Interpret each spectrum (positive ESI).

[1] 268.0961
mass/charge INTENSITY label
184.1119 80 C13H14N+ loss of C3O3
185.1075 5
196.1104 5
212.1055 53
213.1084 14
230.9396 7
239.9384 5
244.9302 5
248.9401 5
268.0958 100 C16H14NO3+ (precursor)
Annotation?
The ion is C16H14NO3+. Likely class: Coumarins and derivatives. This scan alone may not settle the call. Eluted at 305 s.
Chance of each structure for C16H15NO4 [M+H-H2O]+: Coumarin 343, O=C(O)c1cc2cc3c4c(c2oc1=O)CCCN4CCC3, p=0.30; something else, p=0.70

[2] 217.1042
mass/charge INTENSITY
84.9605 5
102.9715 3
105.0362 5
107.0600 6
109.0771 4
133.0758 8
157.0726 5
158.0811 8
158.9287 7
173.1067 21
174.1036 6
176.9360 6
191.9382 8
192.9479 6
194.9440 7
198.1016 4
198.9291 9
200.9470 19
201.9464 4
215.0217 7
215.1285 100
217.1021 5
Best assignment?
No annotation. Eluted at 38 s.

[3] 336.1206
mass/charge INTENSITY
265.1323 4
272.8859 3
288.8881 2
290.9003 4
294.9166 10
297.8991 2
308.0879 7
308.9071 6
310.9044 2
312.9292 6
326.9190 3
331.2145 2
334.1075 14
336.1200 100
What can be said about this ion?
Tentative composition C18H19NNaO4+. Eluted at 341 s.

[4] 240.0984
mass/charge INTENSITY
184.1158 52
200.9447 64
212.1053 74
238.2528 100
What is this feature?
The ion is C13H15NNaO2+. Another ion of the same compound would help confirm this. Some main peaks are unassigned, so the spectrum may be mixed. Eluted at 338 s.

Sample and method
MS platform: impact
Preparation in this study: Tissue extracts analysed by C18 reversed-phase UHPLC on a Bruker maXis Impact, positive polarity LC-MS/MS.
Material: standard mix
Method: C18 RP-UHPLC positive maXis Impact
Run type: standard
